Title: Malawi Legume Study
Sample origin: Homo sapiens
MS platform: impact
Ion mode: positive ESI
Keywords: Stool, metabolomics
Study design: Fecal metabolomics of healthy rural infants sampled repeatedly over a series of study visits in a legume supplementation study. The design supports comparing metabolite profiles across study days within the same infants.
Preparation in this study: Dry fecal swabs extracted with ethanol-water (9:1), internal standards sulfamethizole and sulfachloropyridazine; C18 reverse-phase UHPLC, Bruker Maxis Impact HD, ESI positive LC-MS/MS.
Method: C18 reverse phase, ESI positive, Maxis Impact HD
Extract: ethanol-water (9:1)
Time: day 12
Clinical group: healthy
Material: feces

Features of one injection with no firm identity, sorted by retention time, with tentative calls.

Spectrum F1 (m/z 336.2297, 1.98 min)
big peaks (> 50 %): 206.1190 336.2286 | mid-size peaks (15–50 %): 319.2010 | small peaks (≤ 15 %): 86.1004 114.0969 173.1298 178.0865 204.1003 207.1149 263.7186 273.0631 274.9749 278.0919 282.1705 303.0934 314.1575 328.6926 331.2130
Tentative composition C18H30N3O3+. This scan alone may not settle the call.

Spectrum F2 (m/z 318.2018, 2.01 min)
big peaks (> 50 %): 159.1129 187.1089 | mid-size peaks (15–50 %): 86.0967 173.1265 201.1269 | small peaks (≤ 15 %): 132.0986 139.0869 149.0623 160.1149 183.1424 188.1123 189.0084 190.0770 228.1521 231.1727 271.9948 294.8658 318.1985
C14H28N3O5+; most likely C14H27N3O5 as [M+H]+. No structure assigned. This scan alone may not settle the call. Estimated probability 0.70.
Fragment ions: 318.1985 = C14H28N3O5+ precursor; 201.1269 = C12H15N3+•; 159.1129 = C7H15N2O2+; 139.0869 = C7H11N2O+; 86.0967 = C5H12N+
Ranked candidates for C14H27N3O5 [M+H]+: Ser-Val-Leu, CC(C)CC(NC(=O)C(NC(=O)C(N)CO)C(C)C)C(=O)O (0.14); Ser-Val-Ile, CCC(C)C(NC(=O)C(NC(=O)C(N)CO)C(C)C)C(=O)O (0.03); other (0.83)

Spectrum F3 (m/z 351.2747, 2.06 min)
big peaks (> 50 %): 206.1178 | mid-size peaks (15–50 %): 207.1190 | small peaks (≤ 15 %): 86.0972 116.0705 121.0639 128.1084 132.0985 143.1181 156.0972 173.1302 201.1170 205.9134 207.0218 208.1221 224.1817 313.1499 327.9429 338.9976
Fragments with one fitting formula: 143.1181 C7H15N2O+, 116.0705 C5H10NO2+.
